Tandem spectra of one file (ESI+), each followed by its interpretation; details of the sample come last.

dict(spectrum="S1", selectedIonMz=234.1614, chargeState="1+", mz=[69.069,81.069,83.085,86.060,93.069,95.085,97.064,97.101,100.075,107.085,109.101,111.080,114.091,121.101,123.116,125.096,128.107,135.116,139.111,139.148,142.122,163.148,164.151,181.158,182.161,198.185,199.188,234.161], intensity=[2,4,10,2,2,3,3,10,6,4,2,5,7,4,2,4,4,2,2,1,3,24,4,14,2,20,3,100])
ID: Best ion formula, uncertain: C12H25ClNO+. Confidence 0.79. Eluted at 8.8 min.
Annotated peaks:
  234.161 C12H25ClNO+ (precursor)
  198.185 C12H24NO+
  142.122 C8H16NO+
  139.148 C10H19+
  128.107 C7H14NO+
  125.096 C8H13O+
  123.116 C9H15+
  121.101 C9H13+
  114.091 C6H12NO+
  111.080 C7H11O+
  109.101 C8H13+
  107.085 C8H11+
  100.075 C5H10NO+
  97.101 C7H13+
  97.064 C6H9O+
  95.085 C7H11+
  93.069 C7H9+
  86.060 C4H8NO+
  83.085 C6H11+
  81.069 C6H9+
  69.069 C5H9+

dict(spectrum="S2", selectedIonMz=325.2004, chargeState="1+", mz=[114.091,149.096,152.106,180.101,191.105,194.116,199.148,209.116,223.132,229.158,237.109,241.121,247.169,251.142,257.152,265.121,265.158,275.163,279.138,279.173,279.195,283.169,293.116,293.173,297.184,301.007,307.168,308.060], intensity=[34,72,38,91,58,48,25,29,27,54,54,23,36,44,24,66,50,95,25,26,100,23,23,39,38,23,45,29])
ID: Best ion formula, uncertain: C18H29O5+. Eluted at 9.1 min.

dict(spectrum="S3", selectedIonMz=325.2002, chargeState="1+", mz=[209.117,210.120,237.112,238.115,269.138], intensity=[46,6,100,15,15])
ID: C18H29O5+; most likely C18H28O5 as [M+H]+. No structure assigned. Confidence 0.81. Eluted at 9.1 min.
Annotated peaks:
  269.138 C14H21O5+
  237.112 C13H17O4+
  209.117 C12H17O3+

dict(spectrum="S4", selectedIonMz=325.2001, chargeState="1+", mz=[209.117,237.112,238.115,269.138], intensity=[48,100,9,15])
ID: C18H29O5+; most likely C18H28O5 as [M+H]+. No structure assigned. Confidence 0.81. Eluted at 9.2 min.
Annotated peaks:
  269.138 C14H21O5+
  237.112 C13H17O4+
  209.117 C12H17O3+

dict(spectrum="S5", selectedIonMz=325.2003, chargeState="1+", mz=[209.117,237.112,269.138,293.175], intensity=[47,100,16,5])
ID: C18H29O5+; most likely C18H28O5 as [M+H]+. No structure assigned. This scan alone may not settle the call. Confidence 0.78. Eluted at 9.4 min.
Annotated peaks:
  293.175 C17H25O4+
  269.138 C14H21O5+
  237.112 C13H17O4+
  209.117 C12H17O3+

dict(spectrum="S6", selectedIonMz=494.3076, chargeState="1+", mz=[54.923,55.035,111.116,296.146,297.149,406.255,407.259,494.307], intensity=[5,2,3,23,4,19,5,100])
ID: C25H45NNaO7+; most likely C25H45NO7 as [M+Na]+. No structure assigned. Class: Fatty Acyls. This ion alone may not settle the call. Confidence 0.84. Eluted at 9.4 min.
Annotated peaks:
  494.307 C25H45NNaO7+ (precursor)
  406.255 C21H37NNaO5+
  296.146 C13H23NNaO5+
  111.116 C8H15+

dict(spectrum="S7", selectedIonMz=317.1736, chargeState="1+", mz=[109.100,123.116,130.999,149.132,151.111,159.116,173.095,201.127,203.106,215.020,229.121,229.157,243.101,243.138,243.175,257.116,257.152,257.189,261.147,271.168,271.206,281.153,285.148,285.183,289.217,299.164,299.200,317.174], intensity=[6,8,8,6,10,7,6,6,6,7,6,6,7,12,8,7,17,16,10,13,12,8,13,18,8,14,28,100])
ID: Ion formula C19H25O4+; adduct and structure open. This scan alone may not settle the call. Confidence 0.91. Eluted at 9.8 min.
Annotated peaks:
  317.174 C19H25O4+ (precursor)
  299.164 C19H23O3+
  285.148 C18H21O3+
  281.153 C19H21O2+
  271.168 C18H23O2+
  261.147 C16H21O3+
  257.152 C17H21O2+
  257.116 C16H17O3+
  243.138 C16H19O2+
  243.101 C15H15O3+
  229.157 C16H21O+
  229.121 C15H17O2+
  203.106 C13H15O2+
  201.127 C14H17O+
  173.095 C12H13O+
  159.116 C12H15+
  151.111 C10H15O+
  149.132 C11H17+
  123.116 C9H15+
  109.100 C8H13+

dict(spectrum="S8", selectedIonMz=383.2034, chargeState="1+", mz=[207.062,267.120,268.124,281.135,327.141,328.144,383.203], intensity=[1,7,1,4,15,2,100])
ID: [M+Na]+ of C18H32O7, probably Tributyl citrate, CCCCOC(=O)CC(O)(CC(=O)OCCCC)C(=O)OCCCC. Confidence 0.86. Eluted at 9.8 min.
Structure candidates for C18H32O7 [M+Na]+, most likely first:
  Tributyl citrate, CCCCOC(=O)CC(O)(CC(=O)OCCCC)C(=O)OCCCC: 0.86
  tris(2-methylpropyl) 2-hydroxypropane-1,2,3-tricarboxylate, CC(C)COC(=O)CC(O)(CC(=O)OCC(C)C)C(=O)OCC(C)C: 0.06
  something else: 0.08
Annotated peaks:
  383.203 C18H32NaO7+ (precursor)
  327.141 C14H24NaO7+
  281.135 C13H22NaO5+
  267.120 C12H20NaO5+
  207.062 C9H12NaO4+

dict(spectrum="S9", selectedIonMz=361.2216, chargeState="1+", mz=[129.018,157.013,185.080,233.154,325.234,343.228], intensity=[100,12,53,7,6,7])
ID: [M+H]+ of C18H32O7, probably Tributyl citrate, CCCCOC(=O)CC(O)(CC(=O)OCCCC)C(=O)OCCCC. Class: Carboxylic acids and derivatives. Confidence 0.79. Eluted at 9.8 min.
Structure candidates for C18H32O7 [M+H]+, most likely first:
  Tributyl citrate, CCCCOC(=O)CC(O)(CC(=O)OCCCC)C(=O)OCCCC: 0.79
  tris(2-methylpropyl) 2-hydroxypropane-1,2,3-tricarboxylate, CC(C)COC(=O)CC(O)(CC(=O)OCC(C)C)C(=O)OCC(C)C: 0.05
  something else: 0.16
Annotated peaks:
  185.080 C9H13O4+
  157.013 C6H5O5+
  129.018 C5H5O4+

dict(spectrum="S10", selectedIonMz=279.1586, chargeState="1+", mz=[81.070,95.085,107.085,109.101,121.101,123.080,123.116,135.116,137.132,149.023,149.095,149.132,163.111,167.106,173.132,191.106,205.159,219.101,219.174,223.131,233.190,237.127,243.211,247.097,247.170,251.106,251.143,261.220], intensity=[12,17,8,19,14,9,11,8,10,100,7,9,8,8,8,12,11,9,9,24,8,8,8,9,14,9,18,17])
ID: C16H23O4+; most likely C16H22O4 as [M+H]+. No structure assigned. Class: Benzene and substituted derivatives. Confidence 1.00. Eluted at 9.9 min.
Structure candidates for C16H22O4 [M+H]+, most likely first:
  Dibutyl phthalate, CCCCOC(=O)c1ccccc1C(=O)OCCCC: 0.30
  MEHP, CCCCC(CC)COC(=O)c1ccccc1C(=O)O: 0.08
  Diisobutyl phthalate, CC(C)COC(=O)c1ccccc1C(=O)OCC(C)C: 0.07
  Di-tert-butyl phthalate, CC(C)(C)OC(=O)c1ccccc1C(=O)OC(C)(C)C: 0.03
  something else: 0.52
Annotated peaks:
  223.131 C13H19O3+
  219.101 C13H15O3+
  205.159 C14H21O+
  191.106 C12H15O2+
  173.132 C13H17+
  167.106 C10H15O2+
  163.111 C11H15O+
  149.132 C11H17+
  149.095 C10H13O+
  149.023 C8H5O3+
  137.132 C10H17+
  135.116 C10H15+
  123.116 C9H15+
  123.080 C8H11O+
  121.101 C9H13+
  109.101 C8H13+
  107.085 C8H11+
  95.085 C7H11+
  81.070 C6H9+

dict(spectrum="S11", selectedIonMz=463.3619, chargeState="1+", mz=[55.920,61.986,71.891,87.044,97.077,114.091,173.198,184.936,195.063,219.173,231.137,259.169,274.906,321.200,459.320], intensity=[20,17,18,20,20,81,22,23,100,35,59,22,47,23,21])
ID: Best ion formula, uncertain: C25H51O7+. This scan alone may not settle the call. Eluted at 10.7 min.

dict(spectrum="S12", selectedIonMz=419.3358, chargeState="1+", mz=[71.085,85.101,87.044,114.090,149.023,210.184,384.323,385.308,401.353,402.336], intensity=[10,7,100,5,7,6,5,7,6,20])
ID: C23H47O6+; most likely C23H46O6 as [M+H]+. No structure assigned. Confidence 0.84. Eluted at 10.7 min.
Structure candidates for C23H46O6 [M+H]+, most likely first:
  2-[2-[2-(2-tridecoxyethoxy)ethoxy]ethoxy]ethyl acetate, CCCCCCCCCCCCCOCCOCCOCCOCCOC(C)=O: 0.26
  CCCCOCCOCCOCCOCCCC(=O)OCCC(C)CC(C)(C)C: 0.03
  something else: 0.71
Annotated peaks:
  87.044 C4H7O2+
  85.101 C6H13+
  71.085 C5H11+

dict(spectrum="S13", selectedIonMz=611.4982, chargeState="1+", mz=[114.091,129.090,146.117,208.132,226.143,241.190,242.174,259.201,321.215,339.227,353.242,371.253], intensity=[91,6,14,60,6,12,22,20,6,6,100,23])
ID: By mass alone: 146.117 C7H16NO2+, 129.090 C7H13O2+, 114.091 C6H12NO+. Formula candidates: C35H67N2O6+ (100% of fragment height). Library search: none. Eluted at 11.0 min.

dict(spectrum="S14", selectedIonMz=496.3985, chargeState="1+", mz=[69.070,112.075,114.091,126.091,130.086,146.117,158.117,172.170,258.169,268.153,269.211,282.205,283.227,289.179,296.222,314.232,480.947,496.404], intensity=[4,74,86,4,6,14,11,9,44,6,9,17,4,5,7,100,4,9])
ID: C29H54NO5+; most likely C29H53NO5 as [M+H]+. No structure assigned. Confidence 0.86. Eluted at 11.0 min.
Annotated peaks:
  314.232 C17H32NO4+
  282.205 C16H28NO3+
  268.153 C14H22NO4+
  258.169 C13H24NO4+
  172.170 C10H22NO+
  158.117 C8H16NO2+
  146.117 C7H16NO2+
  130.086 C6H12NO2+
  126.091 C7H12NO+
  114.091 C6H12NO+
  112.075 C6H10NO+
  69.070 C5H9+

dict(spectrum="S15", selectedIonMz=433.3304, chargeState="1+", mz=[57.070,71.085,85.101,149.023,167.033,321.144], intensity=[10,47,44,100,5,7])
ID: C27H45O4+; most likely C27H44O4 as [M+H]+. No structure assigned. Confidence 0.90. Eluted at 11.9 min.
Structure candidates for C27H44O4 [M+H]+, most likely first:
  CC(C)CCCCCCCOC(=O)c1ccccc1C(=O)OCCCCCCC(C)C: 0.14
  2-O-decyl 1-O-nonyl benzene-1,2-dicarboxylate, CCCCCCCCCCOC(=O)c1ccccc1C(=O)OCCCCCCCCC: 0.09
  something else: 0.77
Annotated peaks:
  167.033 C8H7O4+
  149.023 C8H5O3+
  85.101 C6H13+
  71.085 C5H11+
  57.070 C4H9+

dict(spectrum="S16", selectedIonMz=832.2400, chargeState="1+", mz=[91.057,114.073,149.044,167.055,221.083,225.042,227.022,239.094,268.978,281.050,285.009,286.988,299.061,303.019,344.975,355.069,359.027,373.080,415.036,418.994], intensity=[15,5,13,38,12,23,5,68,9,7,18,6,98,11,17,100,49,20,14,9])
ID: Likely siloxane background ion. Confidence 0.95. Eluted at 12.2 min.

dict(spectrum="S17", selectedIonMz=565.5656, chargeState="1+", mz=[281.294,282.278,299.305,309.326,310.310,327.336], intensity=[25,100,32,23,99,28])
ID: Likely N-[2-(hexadecanoylamino)ethyl]octadecanamide, CCCCCCCCCCCCCCCCCC(=O)NCCNC(=O)CCCCCCCCCCCCCCC or a close isomer (C36H72N2O2, [M+H]+). Confidence 0.73. Eluted at 12.3 min.
Structure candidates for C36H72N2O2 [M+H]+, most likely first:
  N-[2-(hexadecanoylamino)ethyl]octadecanamide, CCCCCCCCCCCCCCCCCC(=O)NCCNC(=O)CCCCCCCCCCCCCCC: 0.73
  something else: 0.27
Annotated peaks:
  327.336 C20H43N2O+
  310.310 C20H40NO+
  309.326 C20H41N2+
  299.305 C18H39N2O+
  282.278 C18H36NO+
  281.294 C18H37N2+

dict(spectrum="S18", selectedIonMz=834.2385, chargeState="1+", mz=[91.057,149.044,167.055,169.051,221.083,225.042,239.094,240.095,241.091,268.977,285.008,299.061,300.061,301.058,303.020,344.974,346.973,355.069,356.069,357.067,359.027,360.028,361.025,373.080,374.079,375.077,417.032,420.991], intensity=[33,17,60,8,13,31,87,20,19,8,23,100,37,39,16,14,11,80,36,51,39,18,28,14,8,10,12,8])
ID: By mass alone: 149.044 C5H9O5+. Formula: undetermined. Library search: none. Eluted at 12.5 min.

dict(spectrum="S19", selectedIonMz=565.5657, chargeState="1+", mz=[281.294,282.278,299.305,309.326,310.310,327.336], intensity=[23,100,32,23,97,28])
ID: Likely N-[2-(hexadecanoylamino)ethyl]octadecanamide, CCCCCCCCCCCCCCCCCC(=O)NCCNC(=O)CCCCCCCCCCCCCCC or a close isomer (C36H72N2O2, [M+H]+). Confidence 0.73. Eluted at 12.5 min.
Structure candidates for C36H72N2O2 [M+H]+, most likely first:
  N-[2-(hexadecanoylamino)ethyl]octadecanamide, CCCCCCCCCCCCCCCCCC(=O)NCCNC(=O)CCCCCCCCCCCCCCC: 0.73
  something else: 0.27
Annotated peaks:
  327.336 C20H43N2O+
  310.310 C20H40NO+
  309.326 C20H41N2+
  299.305 C18H39N2O+
  282.278 C18H36NO+
  281.294 C18H37N2+

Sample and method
Source given for the study: environmental samples
Mass spectrometer: Q Exactive
Material: deep seawater dissolved organic matter
Setting: GOSHIP cruise, Pacific, deep water (>500 m)
Project: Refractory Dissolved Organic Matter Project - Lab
